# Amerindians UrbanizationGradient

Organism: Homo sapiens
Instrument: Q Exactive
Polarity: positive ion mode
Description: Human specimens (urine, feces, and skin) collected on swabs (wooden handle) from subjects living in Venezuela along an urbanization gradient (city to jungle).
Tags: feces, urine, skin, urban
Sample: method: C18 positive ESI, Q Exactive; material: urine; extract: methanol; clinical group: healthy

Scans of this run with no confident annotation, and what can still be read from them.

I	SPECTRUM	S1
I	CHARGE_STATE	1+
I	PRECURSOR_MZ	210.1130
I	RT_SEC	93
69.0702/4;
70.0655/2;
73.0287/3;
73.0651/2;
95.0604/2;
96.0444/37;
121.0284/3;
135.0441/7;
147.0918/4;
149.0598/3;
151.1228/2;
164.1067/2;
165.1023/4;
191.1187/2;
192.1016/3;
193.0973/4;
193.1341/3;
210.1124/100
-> C11H16NO3+; most likely C11H15NO3 as [M+H]+. No structure assigned. A better scan would help confirm this.
Fragment ions: 69.0702 C5H9+ | 70.0655 C4H8N+ | 73.0287 C3H5O2+ | 73.0651 C4H9O+ | 96.0444 C5H6NO+ | 121.0284 C7H5O2+ (loss of C4H11NO) | 135.0441 C8H7O2+ (loss of C3H9NO) | 149.0598 C9H9O2+ (loss of C2H7NO) | 164.1067 C10H14NO+ (loss of CH2O2) | 192.1016 C11H14NO2+ (loss of H2O) | 210.1124 C11H16NO3+ precursor

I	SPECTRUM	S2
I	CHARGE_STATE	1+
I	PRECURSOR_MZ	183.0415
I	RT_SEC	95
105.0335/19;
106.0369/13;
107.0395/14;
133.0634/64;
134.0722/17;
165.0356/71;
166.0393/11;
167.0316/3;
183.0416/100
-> The ion is C10H8NaO2+. This ion alone may not settle the call.

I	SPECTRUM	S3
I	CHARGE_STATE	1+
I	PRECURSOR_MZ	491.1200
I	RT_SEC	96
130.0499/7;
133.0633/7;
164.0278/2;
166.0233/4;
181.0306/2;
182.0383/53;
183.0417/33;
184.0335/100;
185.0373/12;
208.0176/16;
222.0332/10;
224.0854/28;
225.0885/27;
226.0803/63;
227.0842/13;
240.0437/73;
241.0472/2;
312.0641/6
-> Small ions: 130.0499 C5H8NO3+.

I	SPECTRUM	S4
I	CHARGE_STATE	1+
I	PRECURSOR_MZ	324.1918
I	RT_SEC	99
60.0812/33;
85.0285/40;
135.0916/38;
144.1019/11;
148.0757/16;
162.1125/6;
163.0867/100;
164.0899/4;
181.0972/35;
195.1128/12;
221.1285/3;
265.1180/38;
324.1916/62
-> Tentative composition C16H26N3O4+.
Fragment ions: 60.0812 C3H10N+ | 85.0285 C4H5O2+ | 135.0916 C8H11N2+ | 144.1019 C7H14NO2+ | 148.0757 C9H10NO+ | 162.1125 C7H16NO3+ | 163.0867 C9H11N2O+ | 181.0972 C9H13N2O2+ | 195.1128 C10H15N2O2+ | 265.1180 C13H17N2O4+ (loss of C3H9N) | 324.1916 C16H26N3O4+ precursor

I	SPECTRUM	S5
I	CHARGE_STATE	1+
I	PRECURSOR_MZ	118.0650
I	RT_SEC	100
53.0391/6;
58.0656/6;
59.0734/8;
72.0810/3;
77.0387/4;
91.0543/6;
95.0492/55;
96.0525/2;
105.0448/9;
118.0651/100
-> Tentative composition C8H8N+.

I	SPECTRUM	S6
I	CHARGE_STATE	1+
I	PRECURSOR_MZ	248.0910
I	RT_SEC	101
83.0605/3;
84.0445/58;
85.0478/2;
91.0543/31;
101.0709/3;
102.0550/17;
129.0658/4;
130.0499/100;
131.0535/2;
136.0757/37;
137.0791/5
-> [M+H-H2O]+ of C13H15NO5; a weak lead is N-Phenylacetylglutamic acid, O=C(O)CCC(NC(=O)Cc1ccccc1)C(=O)O or something close to it.
Fragment ions: 84.0445 C4H6NO+ | 91.0543 C7H7+ | 102.0550 C4H8NO2+ | 130.0499 C5H8NO3+ | 136.0757 C8H10NO+
Ranked candidates for C13H15NO5 [M+H-H2O]+: N-Phenylacetylglutamic acid, O=C(O)CCC(NC(=O)Cc1ccccc1)C(=O)O (45%) | none of these (55%)

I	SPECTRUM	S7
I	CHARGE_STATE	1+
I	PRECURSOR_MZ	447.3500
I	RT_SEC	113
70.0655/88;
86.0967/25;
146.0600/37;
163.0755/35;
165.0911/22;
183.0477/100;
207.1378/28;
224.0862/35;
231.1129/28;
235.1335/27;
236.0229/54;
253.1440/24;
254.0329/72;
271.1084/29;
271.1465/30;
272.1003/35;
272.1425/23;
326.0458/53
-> Small ions: 86.0967 C5H12N+, 70.0655 C4H8N+. Commonly read as 86.0967 (leucine or isoleucine immonium), 70.0655 (proline immonium), though other structures fit.

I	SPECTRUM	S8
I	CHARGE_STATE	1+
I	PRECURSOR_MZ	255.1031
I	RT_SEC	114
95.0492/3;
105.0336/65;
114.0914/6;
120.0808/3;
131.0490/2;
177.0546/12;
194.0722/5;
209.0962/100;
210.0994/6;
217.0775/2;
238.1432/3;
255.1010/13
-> Likely Ketoprofen, CC(C(=O)O)c1cccc(C(=O)c2ccccc2)c1 (C16H14O3, [M+H]+).
Fragment ions: 105.0336 C7H5O+ benzoyl | 177.0546 C10H9O3+ (loss of C6H6) | 209.0962 C15H13O+ (loss of CH2O2) | 255.1010 C16H15O3+ precursor
Ranked candidates for C16H14O3 [M+H]+: Ketoprofen, CC(C(=O)O)c1cccc(C(=O)c2ccccc2)c1 (83%) | none of these (17%)

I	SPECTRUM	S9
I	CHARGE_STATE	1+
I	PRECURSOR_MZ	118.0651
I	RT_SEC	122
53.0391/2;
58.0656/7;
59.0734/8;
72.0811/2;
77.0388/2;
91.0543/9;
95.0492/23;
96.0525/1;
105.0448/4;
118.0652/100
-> The ion is C8H8N+. Possibly formed in the source.

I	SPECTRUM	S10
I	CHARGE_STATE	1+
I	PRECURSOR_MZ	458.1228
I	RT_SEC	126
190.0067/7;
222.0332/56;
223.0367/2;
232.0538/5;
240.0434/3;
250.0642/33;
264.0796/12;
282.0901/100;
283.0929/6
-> C18H24N3O9S+; most likely C18H23N3O9S as [M+H]+. No structure assigned. Class: Benzimidazoles. A better scan would help confirm this.
Fragment ions: 232.0538 C11H10N3OS+ | 250.0642 C11H12N3O2S+ | 264.0796 C12H14N3O2S+ | 282.0901 C12H16N3O3S+
Ranked candidates for C18H23N3O9S [M+H]+: CCCS(=O)c1ccc2nc(NC(=O)OC)n(C3OC(C(=O)O)C(O)C(O)C3O)c2c1 (in silico) (15%) | none of these (85%)

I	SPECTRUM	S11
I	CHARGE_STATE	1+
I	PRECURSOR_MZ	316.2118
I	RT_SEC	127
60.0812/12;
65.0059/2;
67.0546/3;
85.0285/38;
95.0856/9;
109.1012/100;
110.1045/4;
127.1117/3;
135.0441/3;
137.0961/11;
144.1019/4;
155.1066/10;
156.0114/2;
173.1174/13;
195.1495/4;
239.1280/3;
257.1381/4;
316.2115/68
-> Tentatively the lipid CAR 9:1;O (C16H29NO5, [M+H]+).
Fragment ions: 60.0812 C3H10N+ | 85.0285 C4H5O2+ | 95.0856 C7H11+ | 109.1012 C8H13+ | 137.0961 C9H13O+ | 144.1019 C7H14NO2+ | 155.1066 C9H15O2+ | 173.1174 C9H17O3+ | 257.1381 C13H21O5+ (loss of C3H9N) | 316.2115 C16H30NO5+ precursor

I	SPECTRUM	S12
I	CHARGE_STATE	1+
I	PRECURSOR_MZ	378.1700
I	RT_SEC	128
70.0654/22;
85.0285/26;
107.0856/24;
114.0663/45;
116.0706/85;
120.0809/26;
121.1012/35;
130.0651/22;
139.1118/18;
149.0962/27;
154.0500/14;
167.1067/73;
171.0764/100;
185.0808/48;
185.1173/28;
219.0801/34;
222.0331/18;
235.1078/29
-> Tentative composition C15H28N3O6S+.
Fragment ions: 70.0654 C4H8N+ | 85.0285 C4H5O2+ | 107.0856 C8H11+ | 114.0663 C4H8N3O+ | 116.0706 C5H10NO2+ | 120.0809 C8H10N+ | 121.1012 C9H13+ | 130.0651 C9H8N+ | 139.1118 C9H15O+ | 149.0962 C10H13O+ | 154.0500 C7H8NO3+ | 167.1067 C10H15O2+ | 171.0764 C7H11N2O3+ | 185.0808 C9H13O4+ | 185.1173 C10H17O3+ | 219.0801 C8H15N2O3S+ | 235.1078 C12H15N2O3+

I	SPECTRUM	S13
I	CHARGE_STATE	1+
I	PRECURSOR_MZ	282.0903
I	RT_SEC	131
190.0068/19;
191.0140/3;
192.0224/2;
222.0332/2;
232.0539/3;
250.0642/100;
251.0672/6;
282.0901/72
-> [M+H]+ of C12H15N3O3S; best candidate, uncertain: COC(=O)Nc1nc2cc(SCCCO)ccc2[nH]1.
Fragment ions: 250.0642 C11H12N3O2S+ (loss of CH4O) | 282.0901 C12H16N3O3S+ precursor
Ranked candidates for C12H15N3O3S [M+H]+: COC(=O)Nc1nc2cc(SCCCO)ccc2[nH]1 (60%) | none of these (40%)

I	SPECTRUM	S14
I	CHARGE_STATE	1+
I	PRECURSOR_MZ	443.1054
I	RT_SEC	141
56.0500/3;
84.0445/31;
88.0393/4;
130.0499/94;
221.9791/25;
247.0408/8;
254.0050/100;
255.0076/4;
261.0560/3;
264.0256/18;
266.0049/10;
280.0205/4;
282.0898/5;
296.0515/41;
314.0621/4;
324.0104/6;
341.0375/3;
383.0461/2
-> Small ions: 130.0499 C5H8NO3+, 84.0445 C4H6NO+. Commonly read as 84.0445 (glutamate or glutamine fragment), though other structures fit. Ranked ion formulas (unconfirmed): C17H23N4O6S2+ 0.24.

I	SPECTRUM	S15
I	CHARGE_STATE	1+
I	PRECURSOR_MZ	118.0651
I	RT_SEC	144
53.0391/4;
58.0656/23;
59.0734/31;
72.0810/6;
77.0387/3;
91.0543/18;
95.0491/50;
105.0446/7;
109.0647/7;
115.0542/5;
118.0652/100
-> The ion is C8H8N+. Possibly formed in the source.
